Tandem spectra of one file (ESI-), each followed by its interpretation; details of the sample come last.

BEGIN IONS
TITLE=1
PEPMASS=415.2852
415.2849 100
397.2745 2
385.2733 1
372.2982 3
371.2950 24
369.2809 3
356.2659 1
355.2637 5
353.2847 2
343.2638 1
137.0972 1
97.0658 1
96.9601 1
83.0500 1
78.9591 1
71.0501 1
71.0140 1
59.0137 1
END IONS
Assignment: Precursor loses CH2O2 to 369.2809. Composition C26H39O4-; not identified further. Collision energy 27.5.

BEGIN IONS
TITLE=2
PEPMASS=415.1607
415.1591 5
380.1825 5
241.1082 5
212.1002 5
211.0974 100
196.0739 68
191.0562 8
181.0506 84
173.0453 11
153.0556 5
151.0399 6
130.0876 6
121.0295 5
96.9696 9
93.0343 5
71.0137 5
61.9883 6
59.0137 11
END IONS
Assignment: C19H27O10-; most likely C19H28O10 as [M-H]-. No structure assigned. Estimated probability 0.79. Collision energy 27.5.

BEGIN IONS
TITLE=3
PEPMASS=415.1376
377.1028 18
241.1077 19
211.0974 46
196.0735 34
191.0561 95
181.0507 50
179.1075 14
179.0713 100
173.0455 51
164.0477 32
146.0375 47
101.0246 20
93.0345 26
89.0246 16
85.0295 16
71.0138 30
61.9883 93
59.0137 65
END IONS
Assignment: Fragments with one fitting formula: 101.0246 C4H5O3-, 93.0345 C6H5O-, 89.0246 C3H5O3-, 85.0295 C4H5O2-, 71.0138 C3H3O2-, 59.0137 C2H3O2-. Formula: undetermined. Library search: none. Collision energy 27.5.

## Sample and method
Organism listed for the study: Broussonetia papyrifera
Mass spectrometer: Q Exactive
Title: Reference metabolome of Broussonetia papyrifera, several tissues, redundant spectra removed
